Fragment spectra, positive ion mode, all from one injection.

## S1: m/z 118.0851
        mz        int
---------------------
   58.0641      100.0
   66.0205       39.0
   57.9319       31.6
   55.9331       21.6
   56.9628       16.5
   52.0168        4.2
Best ion formula, uncertain: C5H12NO2+. Some main peaks are unassigned, so the spectrum may be mixed. It comes off at 0.1 min.

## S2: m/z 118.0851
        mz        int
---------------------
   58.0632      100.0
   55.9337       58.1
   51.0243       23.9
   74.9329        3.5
Ion formula C5H12NO2+; adduct and structure open. A better scan would help confirm this. Some main peaks are unassigned, so the spectrum may be mixed. It comes off at 0.1 min.

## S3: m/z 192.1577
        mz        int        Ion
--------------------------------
   77.0374      100.0 C6H5+ (C3H17NO3 lost)
   51.0216       84.0 C4H3+ (C5H19NO3 lost)
   68.0473       50.7
   89.0405       40.5
   58.0637       33.0 C3H8N+ (C6H14O3 lost)
   55.0141       22.9
   67.0436       19.9
   68.0362       14.6
   63.0263       12.0
   53.0387       10.6 C4H5+ (C5H17NO3 lost)
   80.0458        8.8
   90.0450        8.7
   78.0385        8.0
  121.0744        4.9
   85.9952        4.3
Ion C9H22NO3+, likely [M+H]+ of C9H21NO3; structure open. (p = 0.72). It comes off at 0.4 min.
Chance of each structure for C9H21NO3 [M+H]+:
- Triisopropanolamine, CC(O)CN(CC(C)O)CC(C)O 22%
- other 78%

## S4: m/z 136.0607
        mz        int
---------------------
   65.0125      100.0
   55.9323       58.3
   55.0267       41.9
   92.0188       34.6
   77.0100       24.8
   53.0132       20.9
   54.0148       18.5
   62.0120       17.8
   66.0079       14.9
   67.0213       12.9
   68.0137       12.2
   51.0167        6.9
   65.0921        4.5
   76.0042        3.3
Ion formula C5H6N5+; adduct and structure open. A better scan would help confirm this. Some main peaks are unassigned, so the spectrum may be mixed. It comes off at 0.4 min.

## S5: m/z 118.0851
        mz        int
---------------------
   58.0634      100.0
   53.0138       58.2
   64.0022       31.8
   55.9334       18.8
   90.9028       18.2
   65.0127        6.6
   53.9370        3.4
Ion formula C5H12NO2+; adduct and structure open. Some main peaks are unassigned, so the spectrum may be mixed. It comes off at 0.4 min.

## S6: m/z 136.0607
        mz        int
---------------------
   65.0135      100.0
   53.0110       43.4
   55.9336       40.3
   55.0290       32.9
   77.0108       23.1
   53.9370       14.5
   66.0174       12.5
Ion formula C5H6N5+; adduct and structure open. A better scan would help confirm this. Some main peaks are unassigned, so the spectrum may be mixed. It comes off at 0.4 min.

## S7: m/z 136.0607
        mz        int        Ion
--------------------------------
   65.0135      100.0 C3HN2+ (C2H5N3 lost)
   55.9341       49.9
   51.9377       34.8
   53.0125       26.6 C2HN2+ (C3H5N3 lost)
   77.0097       22.7
   66.0171       19.9
   55.0275       16.8 C2H3N2+ (C3H3N3 lost)
   69.9358        9.8
   64.0046        7.6
   67.9359        3.3
   72.9351        3.1
Ion formula C5H6N5+; adduct and structure open. A better scan would help confirm this. (p = 0.98). It comes off at 0.5 min.

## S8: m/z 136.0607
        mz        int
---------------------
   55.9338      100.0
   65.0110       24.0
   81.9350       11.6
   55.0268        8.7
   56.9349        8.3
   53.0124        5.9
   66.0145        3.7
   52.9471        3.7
Best ion formula, uncertain: C5H6N5+. Some main peaks are unassigned, so the spectrum may be mixed. It comes off at 0.5 min.

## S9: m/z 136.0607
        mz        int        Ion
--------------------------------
   55.9335      100.0
   65.0121       57.3 C3HN2+ (C2H5N3 lost)
   53.0119       35.9 C2HN2+ (C3H5N3 lost)
   55.0276       26.8 C2H3N2+ (C3H3N3 lost)
   51.9393       22.7
   67.0284       10.2 C3H3N2+ (C2H3N3 lost)
   64.0030        8.5
   53.9353        5.4
  120.9763        3.9
   81.9335        3.3
Best ion formula, uncertain: C5H6N5+. (p = 0.83). It comes off at 0.5 min.

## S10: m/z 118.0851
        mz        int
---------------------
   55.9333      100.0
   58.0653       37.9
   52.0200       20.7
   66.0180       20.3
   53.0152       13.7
Ion formula C5H12NO2+; adduct and structure open. A better scan would help confirm this. Some main peaks are unassigned, so the spectrum may be mixed. It comes off at 0.5 min.

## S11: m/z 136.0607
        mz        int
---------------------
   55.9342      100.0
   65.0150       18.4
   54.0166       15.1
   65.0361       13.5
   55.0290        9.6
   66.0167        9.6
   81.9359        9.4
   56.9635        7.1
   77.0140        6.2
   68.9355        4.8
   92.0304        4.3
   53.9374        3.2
Best ion formula, uncertain: C5H6N5+. Some main peaks are unassigned, so the spectrum may be mixed. It comes off at 0.5 min.

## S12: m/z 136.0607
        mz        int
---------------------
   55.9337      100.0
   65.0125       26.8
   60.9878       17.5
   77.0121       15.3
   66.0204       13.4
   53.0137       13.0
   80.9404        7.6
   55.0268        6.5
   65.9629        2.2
Best ion formula, uncertain: C5H6N5+. Some main peaks are unassigned, so the spectrum may be mixed. It comes off at 0.5 min.

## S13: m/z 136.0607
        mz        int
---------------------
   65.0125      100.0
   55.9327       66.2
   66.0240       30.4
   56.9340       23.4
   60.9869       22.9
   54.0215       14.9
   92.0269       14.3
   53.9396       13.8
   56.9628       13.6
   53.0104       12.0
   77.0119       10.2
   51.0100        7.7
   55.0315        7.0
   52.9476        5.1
Ion formula C5H6N5+; adduct and structure open. A better scan would help confirm this. Some main peaks are unassigned, so the spectrum may be mixed. It comes off at 0.5 min.

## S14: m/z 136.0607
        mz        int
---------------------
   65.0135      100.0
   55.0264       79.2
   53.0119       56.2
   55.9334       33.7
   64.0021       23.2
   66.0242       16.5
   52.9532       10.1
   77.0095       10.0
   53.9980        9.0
Ion formula C5H6N5+; adduct and structure open. A better scan would help confirm this. Some main peaks are unassigned, so the spectrum may be mixed. It comes off at 0.5 min.

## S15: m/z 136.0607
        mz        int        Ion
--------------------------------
   65.0122      100.0 C3HN2+ (C2H5N3 lost)
   55.9337       42.9
   66.0179       27.4
   77.0142       21.8 C4HN2+ (CH5N3 lost)
   55.0769       12.0
   81.9378        4.6
Ion formula C5H6N5+; adduct and structure open. A better scan would help confirm this. (p = 0.98). It comes off at 0.5 min.

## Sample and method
Organism: Antarctic bacteria
Acquired on: Agilent QTOF
Preparation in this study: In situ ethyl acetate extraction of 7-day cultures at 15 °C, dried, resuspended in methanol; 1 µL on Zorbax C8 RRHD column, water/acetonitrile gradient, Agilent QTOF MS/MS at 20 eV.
Sample metadata: medium: ISP4; treatment: sodium nitroprusside (SNP)
Study: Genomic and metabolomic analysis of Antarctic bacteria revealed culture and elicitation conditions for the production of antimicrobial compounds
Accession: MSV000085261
